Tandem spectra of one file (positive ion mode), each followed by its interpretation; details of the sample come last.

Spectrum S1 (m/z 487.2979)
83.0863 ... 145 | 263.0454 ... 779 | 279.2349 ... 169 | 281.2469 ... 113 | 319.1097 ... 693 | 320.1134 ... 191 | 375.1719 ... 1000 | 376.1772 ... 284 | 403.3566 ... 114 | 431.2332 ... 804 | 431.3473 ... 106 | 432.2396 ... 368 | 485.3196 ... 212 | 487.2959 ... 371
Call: Ion formula C29H44O4P+; adduct and structure open. A better scan would help confirm this. tR 9.9 min.

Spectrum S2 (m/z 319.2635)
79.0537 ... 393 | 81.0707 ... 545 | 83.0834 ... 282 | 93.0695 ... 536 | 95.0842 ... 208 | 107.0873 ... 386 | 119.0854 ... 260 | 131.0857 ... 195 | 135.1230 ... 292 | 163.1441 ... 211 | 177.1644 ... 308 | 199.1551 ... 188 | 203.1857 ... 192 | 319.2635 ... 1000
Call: Ion formula C21H35O2+; adduct and structure open. Much of the strong signal is not assigned to this ion. tR 9.6 min.

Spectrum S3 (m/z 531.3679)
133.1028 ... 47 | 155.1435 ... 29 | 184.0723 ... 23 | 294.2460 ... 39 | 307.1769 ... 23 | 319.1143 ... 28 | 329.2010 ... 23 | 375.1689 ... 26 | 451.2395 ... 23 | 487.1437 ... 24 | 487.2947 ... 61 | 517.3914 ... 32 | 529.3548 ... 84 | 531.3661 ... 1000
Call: Best ion formula, uncertain: C30H52NaO6+. A better scan would help confirm this. tR 9.8 min.

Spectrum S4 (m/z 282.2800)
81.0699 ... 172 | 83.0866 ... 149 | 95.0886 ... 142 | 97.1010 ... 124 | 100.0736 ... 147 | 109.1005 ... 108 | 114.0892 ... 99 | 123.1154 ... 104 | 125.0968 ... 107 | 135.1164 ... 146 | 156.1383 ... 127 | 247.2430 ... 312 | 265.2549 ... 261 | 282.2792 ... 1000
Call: Probably FA 18:1 amide, C18H35NO, as [M+H]+. tR 9.9 min.

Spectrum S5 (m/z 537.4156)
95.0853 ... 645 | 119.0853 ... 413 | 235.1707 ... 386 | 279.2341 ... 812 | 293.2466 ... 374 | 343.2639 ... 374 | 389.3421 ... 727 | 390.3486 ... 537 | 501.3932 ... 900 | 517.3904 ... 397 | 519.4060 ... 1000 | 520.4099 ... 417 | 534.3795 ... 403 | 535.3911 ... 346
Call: Best ion formula, uncertain: C32H57O6+. tR 9.8 min.
Annotated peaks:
- 95.0853 C7H11+
- 119.0853 C9H11+
- 235.1707 C15H23O2+
- 389.3421 C26H45O2+ (loss of C6H12O4)
- 390.3486 C26H46O2+•
- 501.3932 C32H53O4+ (loss of 2 H2O)
- 519.4060 C32H55O5+ (loss of H2O)

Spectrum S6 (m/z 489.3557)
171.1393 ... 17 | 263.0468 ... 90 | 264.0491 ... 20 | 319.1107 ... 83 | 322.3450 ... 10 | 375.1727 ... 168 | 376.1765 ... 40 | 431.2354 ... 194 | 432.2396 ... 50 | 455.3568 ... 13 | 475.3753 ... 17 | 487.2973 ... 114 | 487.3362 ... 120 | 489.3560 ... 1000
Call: Best ion formula, uncertain: C30H49O5+. A better scan would help confirm this. tR 9.8 min.

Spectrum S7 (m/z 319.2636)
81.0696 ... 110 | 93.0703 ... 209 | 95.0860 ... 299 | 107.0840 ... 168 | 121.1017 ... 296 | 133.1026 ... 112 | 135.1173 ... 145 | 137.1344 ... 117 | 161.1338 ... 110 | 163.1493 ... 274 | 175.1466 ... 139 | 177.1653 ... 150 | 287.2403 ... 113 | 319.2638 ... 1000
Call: Ion formula C21H35O2+; adduct and structure open. A better scan would help confirm this. tR 9.7 min.

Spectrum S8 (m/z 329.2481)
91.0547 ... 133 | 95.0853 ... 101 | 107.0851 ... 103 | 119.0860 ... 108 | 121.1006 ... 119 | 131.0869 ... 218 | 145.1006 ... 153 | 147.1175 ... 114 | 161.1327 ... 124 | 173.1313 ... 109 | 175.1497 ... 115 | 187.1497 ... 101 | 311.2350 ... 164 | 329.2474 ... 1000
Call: Ion formula C22H33O2+; adduct and structure open. tR 9.9 min.
Annotated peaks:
- 91.0547 C7H7+
- 95.0853 C7H11+
- 107.0851 C8H11+
- 119.0860 C9H11+
- 121.1006 C9H13+
- 145.1006 C11H13+ (loss of C11H20O2)
- 147.1175 C11H15+ (loss of C11H18O2)
- 161.1327 C12H17+ (loss of C10H16O2)
- 329.2474 C22H33O2+ precursor

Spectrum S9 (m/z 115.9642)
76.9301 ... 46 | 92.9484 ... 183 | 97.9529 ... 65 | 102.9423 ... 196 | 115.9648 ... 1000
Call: Likely inorganic or metal-containing ion. tR 9.9 min.

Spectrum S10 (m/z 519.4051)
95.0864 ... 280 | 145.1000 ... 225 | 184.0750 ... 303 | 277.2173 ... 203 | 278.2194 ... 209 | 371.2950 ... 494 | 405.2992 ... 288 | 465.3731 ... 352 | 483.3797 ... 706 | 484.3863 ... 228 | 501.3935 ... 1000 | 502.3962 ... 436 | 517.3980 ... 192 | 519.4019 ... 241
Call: Losses from the precursor: H2O to 501.3935, 3 H2O to 465.3731. Fragments with one fitting formula: 95.0864 C7H11+. tR 9.7 min.

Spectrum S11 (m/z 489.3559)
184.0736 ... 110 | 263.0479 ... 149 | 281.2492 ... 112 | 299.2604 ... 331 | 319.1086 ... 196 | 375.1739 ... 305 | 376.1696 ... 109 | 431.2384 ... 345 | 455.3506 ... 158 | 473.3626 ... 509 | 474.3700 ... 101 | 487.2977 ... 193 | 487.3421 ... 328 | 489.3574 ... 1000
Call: No confident match or formula. tR 9.7 min.

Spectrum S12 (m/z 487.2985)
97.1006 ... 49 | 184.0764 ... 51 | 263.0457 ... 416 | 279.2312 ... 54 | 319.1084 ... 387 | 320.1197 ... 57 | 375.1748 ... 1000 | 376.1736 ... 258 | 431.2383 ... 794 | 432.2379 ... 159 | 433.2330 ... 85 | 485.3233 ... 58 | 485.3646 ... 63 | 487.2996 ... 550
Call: Best ion formula, uncertain: C29H44O4P+. A better scan would help confirm this. tR 9.8 min.

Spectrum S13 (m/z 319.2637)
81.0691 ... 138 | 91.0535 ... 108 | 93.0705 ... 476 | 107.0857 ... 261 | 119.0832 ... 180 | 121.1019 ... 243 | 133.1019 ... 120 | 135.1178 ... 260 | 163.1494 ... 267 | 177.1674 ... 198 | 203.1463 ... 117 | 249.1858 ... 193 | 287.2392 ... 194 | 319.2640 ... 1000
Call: Ion formula C21H35O2+; adduct and structure open. A better scan would help confirm this. tR 9.6 min.
Annotated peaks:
- 81.0691 C6H9+
- 91.0535 C7H7+
- 93.0705 C7H9+
- 107.0857 C8H11+
- 121.1019 C9H13+ (loss of C12H22O2)
- 133.1019 C10H13+ (loss of C11H22O2)
- 135.1178 C10H15+ (loss of C11H20O2)
- 249.1858 C16H25O2+ (loss of C5H10)
- 319.2640 C21H35O2+ precursor
Possible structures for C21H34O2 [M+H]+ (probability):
- CC(=O)OC1CCC2C3CCC4CCCCC4(C)C3CCC12C: 0.13
- CC(=O)OCC12CCCC1C1CCC3CCCCC3(C)C1CC2: 0.03
- not listed: 0.84

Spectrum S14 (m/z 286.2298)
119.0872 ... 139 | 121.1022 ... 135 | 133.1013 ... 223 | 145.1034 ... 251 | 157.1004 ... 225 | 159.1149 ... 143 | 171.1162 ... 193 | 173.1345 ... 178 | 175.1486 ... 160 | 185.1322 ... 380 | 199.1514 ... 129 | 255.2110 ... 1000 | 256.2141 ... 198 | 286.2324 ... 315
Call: Fragments with one fitting formula: 133.1013 C10H13+. tR 9.8 min.

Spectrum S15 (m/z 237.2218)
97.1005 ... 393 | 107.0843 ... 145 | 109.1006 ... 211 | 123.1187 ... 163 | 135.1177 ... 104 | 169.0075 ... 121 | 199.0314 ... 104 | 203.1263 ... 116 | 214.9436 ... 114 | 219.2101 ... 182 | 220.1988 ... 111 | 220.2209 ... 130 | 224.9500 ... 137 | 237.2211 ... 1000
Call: Ion formula C16H29O+; adduct and structure open. tR 9.7 min.

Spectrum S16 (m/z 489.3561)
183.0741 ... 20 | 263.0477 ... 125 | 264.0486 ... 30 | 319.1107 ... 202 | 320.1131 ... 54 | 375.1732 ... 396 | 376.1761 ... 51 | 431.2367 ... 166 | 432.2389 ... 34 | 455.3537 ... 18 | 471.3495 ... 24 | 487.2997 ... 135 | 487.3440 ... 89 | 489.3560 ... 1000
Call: Best ion formula, uncertain: C30H49O5+. A better scan would help confirm this. tR 9.8 min.

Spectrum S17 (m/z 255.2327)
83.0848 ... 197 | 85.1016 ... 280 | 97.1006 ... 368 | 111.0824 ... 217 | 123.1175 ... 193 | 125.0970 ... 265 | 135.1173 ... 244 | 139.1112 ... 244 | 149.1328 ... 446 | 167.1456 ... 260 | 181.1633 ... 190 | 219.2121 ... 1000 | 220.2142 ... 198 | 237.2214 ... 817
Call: Ion formula C16H31O2+; adduct and structure open. tR 9.7 min.
Annotated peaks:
- 83.0848 C6H11+ (loss of C10H20O2)
- 85.1016 C6H13+ (loss of C10H18O2)
- 97.1006 C7H13+ (loss of C9H18O2)
- 123.1175 C9H15+ (loss of C7H16O2)
- 125.0970 C8H13O+ (loss of C8H18O)
- 135.1173 C10H15+ (loss of C6H16O2)
- 139.1112 C9H15O+ (loss of C7H16O)
- 237.2214 C16H29O+ (loss of H2O)

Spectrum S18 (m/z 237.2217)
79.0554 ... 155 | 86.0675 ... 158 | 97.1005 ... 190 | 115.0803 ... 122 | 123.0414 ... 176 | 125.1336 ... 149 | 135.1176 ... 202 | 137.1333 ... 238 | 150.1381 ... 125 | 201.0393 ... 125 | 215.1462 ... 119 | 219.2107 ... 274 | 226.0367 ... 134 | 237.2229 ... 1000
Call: Ion formula C16H29O+; adduct and structure open. tR 9.7 min.

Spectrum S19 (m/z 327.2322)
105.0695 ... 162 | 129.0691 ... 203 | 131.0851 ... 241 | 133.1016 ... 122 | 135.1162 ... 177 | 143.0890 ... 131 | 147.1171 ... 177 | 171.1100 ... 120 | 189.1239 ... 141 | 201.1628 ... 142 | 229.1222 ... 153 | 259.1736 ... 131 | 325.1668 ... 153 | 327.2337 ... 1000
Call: Ion formula C22H31O2+; adduct and structure open. tR 9.8 min.

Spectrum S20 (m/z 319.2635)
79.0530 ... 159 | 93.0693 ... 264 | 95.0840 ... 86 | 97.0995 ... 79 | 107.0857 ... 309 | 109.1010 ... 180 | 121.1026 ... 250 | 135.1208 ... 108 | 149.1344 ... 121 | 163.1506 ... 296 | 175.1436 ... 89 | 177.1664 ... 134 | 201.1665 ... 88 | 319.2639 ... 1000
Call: Ion formula C21H35O2+; adduct and structure open. tR 9.6 min.

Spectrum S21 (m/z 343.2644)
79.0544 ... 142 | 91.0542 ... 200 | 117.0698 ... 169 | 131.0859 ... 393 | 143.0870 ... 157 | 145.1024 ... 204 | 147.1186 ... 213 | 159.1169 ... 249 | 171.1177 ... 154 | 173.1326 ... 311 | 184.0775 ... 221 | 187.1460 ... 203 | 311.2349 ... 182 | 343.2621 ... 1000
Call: Best ion formula, uncertain: C23H35O2+. A better scan would help confirm this. tR 9.6 min.

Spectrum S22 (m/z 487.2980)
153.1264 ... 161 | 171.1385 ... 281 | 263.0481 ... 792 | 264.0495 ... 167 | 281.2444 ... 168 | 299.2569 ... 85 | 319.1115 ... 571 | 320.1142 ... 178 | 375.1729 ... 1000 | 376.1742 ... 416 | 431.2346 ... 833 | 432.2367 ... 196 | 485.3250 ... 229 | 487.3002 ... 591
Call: [M+H]+ of C29H43O4P; best candidate, uncertain: CC(C)(C)c1cc2c(c(C(C)(C)C)c1)OP(=O)(O)Oc1c(cc(C(C)(C)C)cc1C(C)(C)C)C2. Class: Organic phosphoric acids and derivatives. tR 9.7 min.
Annotated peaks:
- 263.0481 C13H12O4P+
- 375.1729 C21H28O4P+ (loss of C8H16)
- 431.2346 C25H36O4P+ (loss of C4H8)
- 487.3002 C29H44O4P+ precursor
Possible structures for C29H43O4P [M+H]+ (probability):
- CC(C)(C)c1cc2c(c(C(C)(C)C)c1)OP(=O)(O)Oc1c(cc(C(C)(C)C)cc1C(C)(C)C)C2: 0.53
- COP1(=O)Oc2c(cc(C(C)(C)C)cc2C(C)(C)C)-c2cc(C(C)(C)C)cc(C(C)(C)C)c2O1: 0.03
- CC(C)(C)c1cc(C(C)(C)C)c2cc1Cc1cc(c(C(C)(C)C)cc1C(C)(C)C)OP(=O)(O)O2: 0.03
- not listed: 0.41

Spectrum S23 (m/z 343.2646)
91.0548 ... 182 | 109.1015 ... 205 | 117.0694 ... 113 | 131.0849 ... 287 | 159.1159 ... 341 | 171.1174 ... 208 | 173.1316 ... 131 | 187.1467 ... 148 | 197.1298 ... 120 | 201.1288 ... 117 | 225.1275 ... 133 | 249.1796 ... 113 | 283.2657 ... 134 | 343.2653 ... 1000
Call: Best ion formula, uncertain: C23H35O2+. A better scan would help confirm this. tR 9.6 min.

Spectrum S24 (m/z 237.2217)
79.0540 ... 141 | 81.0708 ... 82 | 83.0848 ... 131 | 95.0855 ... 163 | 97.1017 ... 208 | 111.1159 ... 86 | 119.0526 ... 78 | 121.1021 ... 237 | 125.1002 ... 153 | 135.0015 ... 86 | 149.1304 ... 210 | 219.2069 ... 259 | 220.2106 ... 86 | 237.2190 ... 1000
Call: Fragments with one fitting formula: 97.1017 C7H13+, 95.0855 C7H11+, 79.0540 C6H7+. tR 9.7 min.

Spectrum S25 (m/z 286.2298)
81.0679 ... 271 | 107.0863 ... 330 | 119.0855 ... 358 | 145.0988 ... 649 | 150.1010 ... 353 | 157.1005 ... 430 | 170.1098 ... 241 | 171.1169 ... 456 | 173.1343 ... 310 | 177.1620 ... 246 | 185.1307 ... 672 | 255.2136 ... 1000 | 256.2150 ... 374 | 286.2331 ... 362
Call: Fragments with one fitting formula: 171.1169 C13H15+, 107.0863 C8H11+. tR 9.8 min.

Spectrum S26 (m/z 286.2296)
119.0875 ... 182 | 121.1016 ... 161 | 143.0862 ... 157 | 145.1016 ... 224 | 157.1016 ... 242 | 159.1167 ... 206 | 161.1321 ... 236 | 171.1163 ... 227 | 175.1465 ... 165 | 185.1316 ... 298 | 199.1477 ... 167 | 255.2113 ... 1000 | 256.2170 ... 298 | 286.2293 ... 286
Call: Fragments with one fitting formula: 159.1167 C12H15+, 157.1016 C12H13+, 145.1016 C11H13+, 143.0862 C11H11+, 121.1016 C9H13+. tR 9.8 min.

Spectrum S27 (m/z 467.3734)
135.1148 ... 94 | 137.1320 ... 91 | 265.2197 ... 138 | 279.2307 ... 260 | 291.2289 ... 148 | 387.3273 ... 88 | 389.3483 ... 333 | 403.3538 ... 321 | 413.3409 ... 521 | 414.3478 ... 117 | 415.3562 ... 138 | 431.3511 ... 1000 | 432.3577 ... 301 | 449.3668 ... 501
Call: Best ion formula, uncertain: C28H51O5+. tR 9.7 min.

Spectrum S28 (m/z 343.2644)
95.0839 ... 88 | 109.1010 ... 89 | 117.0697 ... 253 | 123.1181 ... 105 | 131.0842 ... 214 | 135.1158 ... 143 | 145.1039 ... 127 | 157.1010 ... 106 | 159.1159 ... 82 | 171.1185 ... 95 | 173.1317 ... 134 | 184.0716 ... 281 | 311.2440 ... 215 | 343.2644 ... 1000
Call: Fragments with one fitting formula: 157.1010 C12H13+, 117.0697 C9H9+, 109.1010 C8H13+. tR 9.6 min.

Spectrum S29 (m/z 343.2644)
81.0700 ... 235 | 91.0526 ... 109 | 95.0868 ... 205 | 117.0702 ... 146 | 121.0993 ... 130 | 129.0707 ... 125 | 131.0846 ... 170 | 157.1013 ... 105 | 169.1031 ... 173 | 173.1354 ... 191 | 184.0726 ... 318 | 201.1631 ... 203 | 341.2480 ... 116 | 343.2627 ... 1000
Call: Fragments with one fitting formula: 157.1013 C12H13+, 129.0707 C10H9+, 117.0702 C9H9+, 81.0700 C6H9+. tR 9.6 min.

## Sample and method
Sample origin: Homo sapiens
MS platform: maXis 4G
Preparation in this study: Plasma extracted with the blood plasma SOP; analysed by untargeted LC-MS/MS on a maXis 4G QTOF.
Material: blood plasma
Clinical group: healthy
Dataset: Nobel twin study blood plasma
Tags: blood, serum, twins, NAFLD, Cirrhosis
